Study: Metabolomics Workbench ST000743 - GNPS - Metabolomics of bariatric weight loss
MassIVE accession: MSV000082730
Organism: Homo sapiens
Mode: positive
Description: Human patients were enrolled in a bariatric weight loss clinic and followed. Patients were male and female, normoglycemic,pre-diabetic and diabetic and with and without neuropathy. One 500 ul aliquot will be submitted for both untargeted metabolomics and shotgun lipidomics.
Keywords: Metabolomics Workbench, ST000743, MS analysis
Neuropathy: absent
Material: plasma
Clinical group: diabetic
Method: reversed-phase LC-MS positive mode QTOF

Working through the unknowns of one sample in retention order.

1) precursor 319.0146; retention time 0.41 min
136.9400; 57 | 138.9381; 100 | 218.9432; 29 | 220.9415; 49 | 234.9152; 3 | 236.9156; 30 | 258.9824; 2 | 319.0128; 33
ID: Likely inorganic or metal-containing ion. Estimated probability 0.80.

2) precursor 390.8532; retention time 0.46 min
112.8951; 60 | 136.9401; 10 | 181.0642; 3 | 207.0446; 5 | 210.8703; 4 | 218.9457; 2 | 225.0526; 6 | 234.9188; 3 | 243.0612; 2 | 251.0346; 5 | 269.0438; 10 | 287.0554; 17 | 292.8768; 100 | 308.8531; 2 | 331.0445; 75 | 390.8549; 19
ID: Likely inorganic or metal-containing ion. Estimated probability 0.80.

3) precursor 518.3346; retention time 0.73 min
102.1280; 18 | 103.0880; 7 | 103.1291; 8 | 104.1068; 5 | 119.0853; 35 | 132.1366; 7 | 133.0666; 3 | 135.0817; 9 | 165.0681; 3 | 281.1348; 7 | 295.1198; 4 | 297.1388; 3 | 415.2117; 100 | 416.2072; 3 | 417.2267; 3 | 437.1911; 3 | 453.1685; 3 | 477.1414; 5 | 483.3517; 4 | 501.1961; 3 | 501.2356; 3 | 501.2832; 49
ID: Small ions: 119.0853 C9H11+, 104.1068 C5H14NO+, 102.1280 C6H16N+.

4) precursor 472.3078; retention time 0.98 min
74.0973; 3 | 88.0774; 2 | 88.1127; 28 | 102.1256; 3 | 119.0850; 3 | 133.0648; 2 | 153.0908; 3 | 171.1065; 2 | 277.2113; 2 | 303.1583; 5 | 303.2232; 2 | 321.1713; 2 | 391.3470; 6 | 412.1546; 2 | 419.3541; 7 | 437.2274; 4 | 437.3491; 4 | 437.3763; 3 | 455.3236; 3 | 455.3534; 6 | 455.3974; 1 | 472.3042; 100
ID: Small ions: 119.0850 C9H11+, 88.1127 C5H14N+, 74.0973 C4H12N+.

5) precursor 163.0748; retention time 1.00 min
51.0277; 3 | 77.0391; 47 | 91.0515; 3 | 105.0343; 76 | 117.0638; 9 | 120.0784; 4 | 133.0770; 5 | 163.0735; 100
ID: Tentative formulas, best first: C10H11O2+ (score 0.72, explains 59%). Under C10H11O2+: fragments: 105.0343 C7H5O+, 77.0391 C6H5+.

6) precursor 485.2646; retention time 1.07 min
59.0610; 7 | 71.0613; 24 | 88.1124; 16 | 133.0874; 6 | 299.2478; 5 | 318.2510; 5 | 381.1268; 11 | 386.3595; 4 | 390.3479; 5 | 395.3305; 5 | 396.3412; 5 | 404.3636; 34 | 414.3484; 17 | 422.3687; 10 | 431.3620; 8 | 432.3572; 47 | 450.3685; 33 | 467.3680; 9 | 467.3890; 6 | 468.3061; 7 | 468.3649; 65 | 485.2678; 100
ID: Small ions: 88.1124 C5H14N+, 71.0613 C3H7N2+, 59.0610 C2H7N2+.

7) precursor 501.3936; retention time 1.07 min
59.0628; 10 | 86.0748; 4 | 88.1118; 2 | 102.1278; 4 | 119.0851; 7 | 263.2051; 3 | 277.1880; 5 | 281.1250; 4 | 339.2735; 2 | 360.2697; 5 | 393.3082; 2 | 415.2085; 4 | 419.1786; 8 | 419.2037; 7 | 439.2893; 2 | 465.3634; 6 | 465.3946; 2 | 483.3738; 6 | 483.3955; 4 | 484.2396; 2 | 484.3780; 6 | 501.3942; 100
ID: Small ions: 119.0851 C9H11+, 102.1278 C6H16N+, 88.1118 C5H14N+.

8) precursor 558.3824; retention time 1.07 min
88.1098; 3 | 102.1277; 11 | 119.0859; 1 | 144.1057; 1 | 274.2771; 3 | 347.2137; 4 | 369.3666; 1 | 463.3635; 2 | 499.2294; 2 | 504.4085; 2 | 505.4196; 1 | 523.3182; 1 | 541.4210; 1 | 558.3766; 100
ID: Small ions: 119.0859 C9H11+, 102.1277 C6H16N+.

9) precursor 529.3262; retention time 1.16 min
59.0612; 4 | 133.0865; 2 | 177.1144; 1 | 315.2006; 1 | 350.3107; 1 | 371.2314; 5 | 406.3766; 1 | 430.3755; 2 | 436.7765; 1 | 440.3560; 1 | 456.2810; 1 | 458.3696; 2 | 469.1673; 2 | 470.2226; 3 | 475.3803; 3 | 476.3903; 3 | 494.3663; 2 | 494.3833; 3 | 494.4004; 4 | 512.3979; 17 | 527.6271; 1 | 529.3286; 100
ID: Small ions: 133.0865 C6H13O3+, 59.0612 C2H7N2+.

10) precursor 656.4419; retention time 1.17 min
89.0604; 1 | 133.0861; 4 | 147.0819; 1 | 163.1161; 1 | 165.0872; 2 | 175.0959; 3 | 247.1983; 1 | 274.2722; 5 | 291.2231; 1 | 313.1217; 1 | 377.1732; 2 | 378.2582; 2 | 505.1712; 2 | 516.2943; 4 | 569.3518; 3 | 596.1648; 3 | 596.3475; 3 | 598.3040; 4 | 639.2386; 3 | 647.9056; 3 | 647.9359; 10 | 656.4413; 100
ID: Small ions: 133.0861 C6H13O3+, 89.0604 C4H9O2+. Commonly read as 133.0861 (polyethylene glycol unit), though other structures fit.

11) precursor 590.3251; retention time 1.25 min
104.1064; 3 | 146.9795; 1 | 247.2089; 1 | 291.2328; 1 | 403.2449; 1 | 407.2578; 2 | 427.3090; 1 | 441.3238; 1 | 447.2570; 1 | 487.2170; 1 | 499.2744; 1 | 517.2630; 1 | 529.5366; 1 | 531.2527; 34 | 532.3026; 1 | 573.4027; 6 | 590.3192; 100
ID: Best ion formula, uncertain: C30H50NNaO7P+. Another ion of the same compound would help confirm this.

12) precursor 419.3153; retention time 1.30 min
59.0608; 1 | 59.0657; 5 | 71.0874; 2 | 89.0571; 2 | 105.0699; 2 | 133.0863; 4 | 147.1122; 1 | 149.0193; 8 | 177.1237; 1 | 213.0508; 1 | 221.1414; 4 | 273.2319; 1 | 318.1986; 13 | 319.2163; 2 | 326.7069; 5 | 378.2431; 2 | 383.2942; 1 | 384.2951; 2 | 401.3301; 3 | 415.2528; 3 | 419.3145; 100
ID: Small ions: 147.1122 C6H15N2O2+, 133.0863 C6H13O3+, 105.0699 C8H9+, 59.0608 C2H7N2+. Commonly read as 133.0863 (polyethylene glycol unit), though other structures fit.

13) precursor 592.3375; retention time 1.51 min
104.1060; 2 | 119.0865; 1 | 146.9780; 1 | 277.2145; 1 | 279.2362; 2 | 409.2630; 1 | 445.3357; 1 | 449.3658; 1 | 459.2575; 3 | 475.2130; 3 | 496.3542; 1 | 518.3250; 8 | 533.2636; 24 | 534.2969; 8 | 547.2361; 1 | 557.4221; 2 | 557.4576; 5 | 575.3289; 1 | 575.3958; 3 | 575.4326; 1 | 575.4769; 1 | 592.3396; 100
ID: A weak lead: LPC 22:5, C30H52NO7P, [M+Na]+. This scan alone may not settle the call. Estimated probability 0.68.
Peaks:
  104.1060: C5H14NO+
  518.3250: C26H49NO7P+ (loss of C4H3Na)
  533.2636: C27H43NaO7P+ (loss of C3H9N)
  592.3396: C30H52NNaO7P+ (precursor)

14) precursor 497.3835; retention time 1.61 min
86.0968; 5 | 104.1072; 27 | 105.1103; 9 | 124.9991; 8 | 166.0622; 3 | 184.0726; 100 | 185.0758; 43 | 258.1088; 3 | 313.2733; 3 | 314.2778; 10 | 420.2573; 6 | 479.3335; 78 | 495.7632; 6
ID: Small ions: 104.1072 C5H14NO+, 86.0968 C5H12N+. Commonly read as 104.1072 (choline), though other structures fit.

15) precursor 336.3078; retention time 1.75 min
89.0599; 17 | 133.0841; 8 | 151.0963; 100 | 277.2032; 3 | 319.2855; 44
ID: [M+NH4]+ of C18H38O4; a weak lead is Triethylene Glycol Monododecyl Ether, CCCCCCCCCCCCOCCOCCOCCO or something close to it. Likely class: Organooxygen compounds. Estimated probability 0.69.
Ranked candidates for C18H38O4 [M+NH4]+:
  0.69 Triethylene Glycol Monododecyl Ether, CCCCCCCCCCCCOCCOCCOCCO
  0.06 2-[2-[2-(10-methylundecoxy)ethoxy]ethoxy]ethanol, CC(C)CCCCCCCCCOCCOCCOCCO
  0.05 2-[2-[2-(3-methylundecoxy)ethoxy]ethoxy]ethanol, CCCCCCCCC(C)CCOCCOCCOCCO
  0.04 2-[2-[2-(9-methylundecoxy)ethoxy]ethoxy]ethanol, CCC(C)CCCCCCCCOCCOCCOCCO
  0.03 2-[2-[2-(5-methylundecoxy)ethoxy]ethoxy]ethanol, CCCCCCC(C)CCCCOCCOCCOCCO
  0.13 none of these
Peaks:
  151.0963: C6H15O4+ (loss of C12H27N)
  319.2855: C18H39O4+ (loss of NH3)

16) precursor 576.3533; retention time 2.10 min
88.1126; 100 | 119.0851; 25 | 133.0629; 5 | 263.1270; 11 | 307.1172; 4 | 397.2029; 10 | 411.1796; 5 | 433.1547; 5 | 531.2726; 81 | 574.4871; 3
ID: Small ions: 119.0851 C9H11+, 88.1126 C5H14N+.

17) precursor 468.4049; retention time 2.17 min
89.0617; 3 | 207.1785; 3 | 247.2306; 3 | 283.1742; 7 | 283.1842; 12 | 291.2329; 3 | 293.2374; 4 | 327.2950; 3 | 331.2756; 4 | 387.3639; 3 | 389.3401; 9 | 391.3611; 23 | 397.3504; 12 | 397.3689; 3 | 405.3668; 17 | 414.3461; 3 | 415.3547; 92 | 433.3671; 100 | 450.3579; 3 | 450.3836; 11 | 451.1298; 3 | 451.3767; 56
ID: Tentative formulas, best first: C28H54NO4+ (score 0.89, explains 53%). Under C28H54NO4+: peaks explained: 451.3767 C28H51O4+, 433.3671 C28H49O3+, 415.3547 C28H47O2+, 389.3401 C26H45O2+. Precursor loses NH3 to 451.3767, H2O + NH3 to 433.3671.

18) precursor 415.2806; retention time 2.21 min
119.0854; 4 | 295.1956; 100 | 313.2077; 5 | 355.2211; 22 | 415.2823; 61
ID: Best ion formula, uncertain: C21H44KO5+. Another ion of the same compound would help confirm this. Much of the strong signal is not assigned to this ion.

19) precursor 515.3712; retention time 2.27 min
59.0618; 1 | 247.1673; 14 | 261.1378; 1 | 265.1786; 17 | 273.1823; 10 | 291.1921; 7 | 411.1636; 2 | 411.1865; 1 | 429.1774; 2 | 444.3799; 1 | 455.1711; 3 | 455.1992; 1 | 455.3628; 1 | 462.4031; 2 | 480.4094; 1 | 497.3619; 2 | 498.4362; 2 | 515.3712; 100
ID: Tentative formulas, best first: C27H51N2O7+ (score 0.09, explains 54%); C30H52NaO5+ (score 0.08, explains 55%). Precursor loses H2O to 497.3619.

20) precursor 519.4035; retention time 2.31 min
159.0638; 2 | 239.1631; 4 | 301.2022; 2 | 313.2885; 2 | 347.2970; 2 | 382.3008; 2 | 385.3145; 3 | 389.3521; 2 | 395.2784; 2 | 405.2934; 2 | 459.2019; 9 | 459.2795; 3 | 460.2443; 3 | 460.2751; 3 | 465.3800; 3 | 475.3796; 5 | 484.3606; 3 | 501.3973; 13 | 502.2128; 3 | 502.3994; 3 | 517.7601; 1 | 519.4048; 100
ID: Best ion formula, uncertain: C32H55O5+.

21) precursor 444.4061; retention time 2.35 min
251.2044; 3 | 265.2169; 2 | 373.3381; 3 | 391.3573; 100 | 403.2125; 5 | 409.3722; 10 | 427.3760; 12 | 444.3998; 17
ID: Tentative formulas, best first: C26H54NO4+ (score 0.75, explains 42%). The first would be C26H50O4 as [M+NH4]+. Under C26H54NO4+: main product ions: 427.3760 C26H51O4+, 391.3573 C26H47O2+.

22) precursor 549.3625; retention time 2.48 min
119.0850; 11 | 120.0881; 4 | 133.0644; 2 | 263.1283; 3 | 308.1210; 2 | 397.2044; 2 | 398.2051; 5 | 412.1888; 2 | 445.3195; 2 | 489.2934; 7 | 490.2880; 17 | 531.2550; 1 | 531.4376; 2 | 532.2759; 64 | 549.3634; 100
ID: Precursor loses C3H9N to 490.2880. Small ions: 119.0850 C9H11+.
